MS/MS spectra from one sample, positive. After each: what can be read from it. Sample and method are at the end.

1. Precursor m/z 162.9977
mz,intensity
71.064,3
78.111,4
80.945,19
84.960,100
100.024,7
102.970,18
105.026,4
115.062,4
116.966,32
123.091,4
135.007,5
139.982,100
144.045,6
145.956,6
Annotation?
Likely inorganic or metal-containing ion. This scan alone may not settle the call. Estimated probability 0.78. It comes off at 0.6 min.

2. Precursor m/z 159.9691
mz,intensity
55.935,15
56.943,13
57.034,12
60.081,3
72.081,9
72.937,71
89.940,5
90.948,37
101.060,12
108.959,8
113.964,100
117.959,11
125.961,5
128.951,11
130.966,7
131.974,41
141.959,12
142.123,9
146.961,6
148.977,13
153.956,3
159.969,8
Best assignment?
Likely inorganic or metal-containing ion. Estimated probability 0.80. It comes off at 0.6 min.

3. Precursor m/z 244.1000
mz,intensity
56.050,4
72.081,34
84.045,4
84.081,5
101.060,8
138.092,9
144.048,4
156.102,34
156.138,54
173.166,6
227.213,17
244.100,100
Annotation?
Tentative composition C11H18NO3S+. This ion alone may not settle the call. Estimated probability 0.66. It comes off at 0.6 min.
Peak formulas, by exact mass: m/z 244.100 C11H18NO3S+ (precursor); m/z 156.138 C9H18NO+; m/z 156.102 C8H14NO2+; m/z 144.048 C6H10NOS+; m/z 138.092 C8H12NO+; m/z 101.060 C5H9O2+; m/z 84.081 C5H10N+; m/z 84.045 C4H6NO+; m/z 72.081 C4H10N+; m/z 56.050 C3H6N+

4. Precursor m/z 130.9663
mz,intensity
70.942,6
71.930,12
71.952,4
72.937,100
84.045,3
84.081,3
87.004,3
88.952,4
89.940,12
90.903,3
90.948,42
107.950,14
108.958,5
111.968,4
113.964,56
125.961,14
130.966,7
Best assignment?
Likely inorganic or metal-containing ion. Estimated probability 0.80. It comes off at 0.7 min.

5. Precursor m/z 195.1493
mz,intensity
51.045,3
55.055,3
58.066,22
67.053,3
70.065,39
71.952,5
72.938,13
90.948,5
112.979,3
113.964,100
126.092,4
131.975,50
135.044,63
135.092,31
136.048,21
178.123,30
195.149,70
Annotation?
Ion C11H19N2O+, likely [M+NH4]+ of C11H15NO; structure open. It comes off at 0.7 min.

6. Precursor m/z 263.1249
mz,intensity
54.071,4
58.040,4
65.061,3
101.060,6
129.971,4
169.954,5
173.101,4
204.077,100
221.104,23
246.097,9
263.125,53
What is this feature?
By mass alone: 101.060 C5H9O2+. No confident formula. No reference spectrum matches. It comes off at 0.6 min.

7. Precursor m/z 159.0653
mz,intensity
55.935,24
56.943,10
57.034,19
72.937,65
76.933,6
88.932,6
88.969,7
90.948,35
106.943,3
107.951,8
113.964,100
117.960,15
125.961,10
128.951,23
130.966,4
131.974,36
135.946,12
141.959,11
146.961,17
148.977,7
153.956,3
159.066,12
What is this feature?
Tentative composition C7H11O4+. The call may need more than this one scan. Much of the strong signal is not assigned to this ion. It comes off at 0.7 min.

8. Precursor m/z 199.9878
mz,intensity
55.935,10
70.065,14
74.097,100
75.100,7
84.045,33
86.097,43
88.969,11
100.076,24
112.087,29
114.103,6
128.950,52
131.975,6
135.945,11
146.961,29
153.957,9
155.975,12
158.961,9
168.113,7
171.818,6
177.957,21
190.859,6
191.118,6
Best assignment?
Likely inorganic or metal-containing ion. This scan alone may not settle the call. Estimated probability 0.78. It comes off at 0.7 min.

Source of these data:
Source: Rattus norvegicus
MS platform: Q Exactive
Preparation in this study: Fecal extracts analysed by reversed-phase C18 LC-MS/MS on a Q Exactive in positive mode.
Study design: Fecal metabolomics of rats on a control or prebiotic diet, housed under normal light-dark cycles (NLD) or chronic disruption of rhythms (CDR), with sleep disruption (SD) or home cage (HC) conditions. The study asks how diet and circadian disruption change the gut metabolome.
Run details: setting: normal light-dark cycle; material: feces; treatment: control diet
Data set: ONR Primary - Rat - fecal
Tags: ONR, Stool, metabolomics, sleep, GNPS
MassIVE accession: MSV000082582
